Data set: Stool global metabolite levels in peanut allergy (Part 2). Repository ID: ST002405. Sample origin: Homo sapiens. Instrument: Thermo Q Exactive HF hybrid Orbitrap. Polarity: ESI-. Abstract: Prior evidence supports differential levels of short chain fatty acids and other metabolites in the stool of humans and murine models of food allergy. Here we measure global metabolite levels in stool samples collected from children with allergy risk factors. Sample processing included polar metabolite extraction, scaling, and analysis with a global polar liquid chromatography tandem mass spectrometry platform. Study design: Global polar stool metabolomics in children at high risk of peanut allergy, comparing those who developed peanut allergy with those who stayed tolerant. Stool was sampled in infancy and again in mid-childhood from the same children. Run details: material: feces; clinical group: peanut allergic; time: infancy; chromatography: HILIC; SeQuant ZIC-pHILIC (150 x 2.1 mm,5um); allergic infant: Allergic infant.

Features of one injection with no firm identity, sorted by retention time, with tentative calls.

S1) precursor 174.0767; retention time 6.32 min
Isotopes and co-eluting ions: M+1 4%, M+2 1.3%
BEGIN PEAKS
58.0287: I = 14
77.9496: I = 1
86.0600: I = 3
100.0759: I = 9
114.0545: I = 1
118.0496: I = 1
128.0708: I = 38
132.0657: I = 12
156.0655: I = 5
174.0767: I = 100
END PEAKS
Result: Mass differences fit H2O to 156.0655, C2H2O to 132.0657, CH2O2 to 128.0708, C2H2O3 to 100.0759.

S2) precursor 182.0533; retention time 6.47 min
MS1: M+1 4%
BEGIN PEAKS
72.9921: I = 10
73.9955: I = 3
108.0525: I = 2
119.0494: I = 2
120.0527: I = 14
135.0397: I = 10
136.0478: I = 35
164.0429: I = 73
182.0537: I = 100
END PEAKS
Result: Mass differences fit H2O to 164.0429, CH2O2 to 136.0478.

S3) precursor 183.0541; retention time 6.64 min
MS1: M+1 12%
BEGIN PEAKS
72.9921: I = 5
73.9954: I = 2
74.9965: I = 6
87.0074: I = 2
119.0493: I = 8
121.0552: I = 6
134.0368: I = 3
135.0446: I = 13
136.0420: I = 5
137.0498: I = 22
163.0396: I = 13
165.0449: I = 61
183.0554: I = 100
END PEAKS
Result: Mass differences fit CH2O2 to 137.0498. Tentative formulas, best first: C5H12ClN2O3- (45% of fragment height).

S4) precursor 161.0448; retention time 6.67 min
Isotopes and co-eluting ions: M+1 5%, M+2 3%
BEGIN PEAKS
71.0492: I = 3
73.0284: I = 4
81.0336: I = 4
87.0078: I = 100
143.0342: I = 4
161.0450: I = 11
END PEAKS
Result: Tentative composition C6H9O5-. Possibly formed in the source.

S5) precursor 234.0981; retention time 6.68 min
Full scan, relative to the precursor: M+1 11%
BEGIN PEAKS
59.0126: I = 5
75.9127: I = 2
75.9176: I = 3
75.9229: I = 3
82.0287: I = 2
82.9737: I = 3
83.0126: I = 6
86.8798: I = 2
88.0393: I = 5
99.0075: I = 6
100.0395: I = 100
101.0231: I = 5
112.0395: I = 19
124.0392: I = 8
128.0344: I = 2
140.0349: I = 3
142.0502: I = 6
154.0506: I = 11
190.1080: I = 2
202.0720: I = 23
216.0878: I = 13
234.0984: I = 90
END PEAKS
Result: Mass differences fit H2O to 216.0878, CH4O to 202.0720.

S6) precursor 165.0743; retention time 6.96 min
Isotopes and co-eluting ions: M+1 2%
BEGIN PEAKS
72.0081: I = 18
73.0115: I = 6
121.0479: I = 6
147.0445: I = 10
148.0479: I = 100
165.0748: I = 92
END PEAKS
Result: Tentative composition C9H10NO2-. The selected precursor is its M+1 isotope peak.

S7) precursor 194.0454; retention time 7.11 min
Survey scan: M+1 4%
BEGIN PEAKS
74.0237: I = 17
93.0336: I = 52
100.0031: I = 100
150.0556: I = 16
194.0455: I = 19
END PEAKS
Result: Tentative composition C9H8NO4-. This spectrum alone may not be enough to confirm it.

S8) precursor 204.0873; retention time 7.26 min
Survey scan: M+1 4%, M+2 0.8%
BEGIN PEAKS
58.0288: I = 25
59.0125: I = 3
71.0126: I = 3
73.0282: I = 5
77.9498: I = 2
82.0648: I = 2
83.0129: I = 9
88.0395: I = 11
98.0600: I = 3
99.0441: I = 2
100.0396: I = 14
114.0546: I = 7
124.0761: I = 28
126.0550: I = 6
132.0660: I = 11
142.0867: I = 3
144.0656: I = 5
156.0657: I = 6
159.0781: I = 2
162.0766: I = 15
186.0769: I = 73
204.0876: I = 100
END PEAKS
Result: Tentative composition C8H14NO5-. This scan alone may not settle the call. Estimated probability 0.79.
Peak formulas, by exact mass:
m/z 204.0876 precursor
m/z 186.0769 C8H12NO4-
m/z 162.0766 C6H12NO4-
m/z 142.0867 C7H12NO2-
m/z 132.0660 C5H10NO3-
m/z 124.0761 C7H10NO-
m/z 100.0396 C4H6NO2-

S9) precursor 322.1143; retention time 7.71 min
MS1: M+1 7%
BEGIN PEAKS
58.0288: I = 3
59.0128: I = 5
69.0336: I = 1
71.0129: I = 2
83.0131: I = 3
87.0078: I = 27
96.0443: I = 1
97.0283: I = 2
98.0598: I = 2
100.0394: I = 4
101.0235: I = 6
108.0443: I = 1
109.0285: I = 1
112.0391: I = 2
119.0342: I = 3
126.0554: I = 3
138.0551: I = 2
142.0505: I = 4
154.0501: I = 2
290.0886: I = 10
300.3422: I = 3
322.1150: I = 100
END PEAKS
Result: Likely formula C12H21NO9 ([M-H]-, ion C12H20NO9-).

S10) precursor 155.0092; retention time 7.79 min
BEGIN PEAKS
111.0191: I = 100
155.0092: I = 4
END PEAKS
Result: Ion formula C5H3N2O4-; adduct and structure open. This scan alone may not settle the call.

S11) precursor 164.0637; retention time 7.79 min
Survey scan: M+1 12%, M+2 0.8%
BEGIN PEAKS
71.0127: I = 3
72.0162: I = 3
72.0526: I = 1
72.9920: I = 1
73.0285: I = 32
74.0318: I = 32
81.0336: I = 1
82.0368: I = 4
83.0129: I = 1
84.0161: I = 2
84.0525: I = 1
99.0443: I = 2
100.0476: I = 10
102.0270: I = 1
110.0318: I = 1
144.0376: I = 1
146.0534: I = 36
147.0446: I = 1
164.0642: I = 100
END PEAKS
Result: Mass differences fit H2O to 146.0534, CH2O2 + H2O to 100.0476.

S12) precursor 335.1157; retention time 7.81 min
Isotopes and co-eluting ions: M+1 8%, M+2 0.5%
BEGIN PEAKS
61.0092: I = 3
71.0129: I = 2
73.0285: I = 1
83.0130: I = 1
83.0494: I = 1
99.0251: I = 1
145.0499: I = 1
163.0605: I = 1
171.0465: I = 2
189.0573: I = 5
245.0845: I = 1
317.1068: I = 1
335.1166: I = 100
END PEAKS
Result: Mass differences fit H2O to 317.1068, C6H10O4 to 189.0573.

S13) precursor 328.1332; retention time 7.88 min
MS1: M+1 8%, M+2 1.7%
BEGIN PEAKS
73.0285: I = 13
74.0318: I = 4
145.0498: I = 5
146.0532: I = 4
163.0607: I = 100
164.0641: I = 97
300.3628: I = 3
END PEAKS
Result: Ion formula C12H23O10-; adduct and structure open. The selected precursor is its M+1 isotope peak.

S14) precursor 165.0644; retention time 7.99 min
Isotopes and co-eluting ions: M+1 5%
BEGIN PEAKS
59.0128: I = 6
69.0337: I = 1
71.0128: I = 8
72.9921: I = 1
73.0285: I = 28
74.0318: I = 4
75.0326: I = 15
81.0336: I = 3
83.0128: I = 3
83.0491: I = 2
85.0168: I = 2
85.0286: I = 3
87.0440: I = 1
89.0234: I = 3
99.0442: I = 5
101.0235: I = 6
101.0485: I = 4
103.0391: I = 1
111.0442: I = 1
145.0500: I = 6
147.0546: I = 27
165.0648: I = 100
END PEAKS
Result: Mass differences fit H2O to 147.0546, CH2O2 + H2O to 101.0485.

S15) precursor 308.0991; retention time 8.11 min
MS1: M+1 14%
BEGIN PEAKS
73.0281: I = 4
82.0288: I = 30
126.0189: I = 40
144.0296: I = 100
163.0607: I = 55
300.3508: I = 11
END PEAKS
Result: Tentative formulas, best first: C11H18NO9- (59% of fragment height). Top candidate: [M-H]- of C11H19NO9. Assuming C11H18NO9-: peaks explained: 163.0607 C6H11O5-, 144.0296 C5H6NO4-, 126.0189 C5H4NO3-.
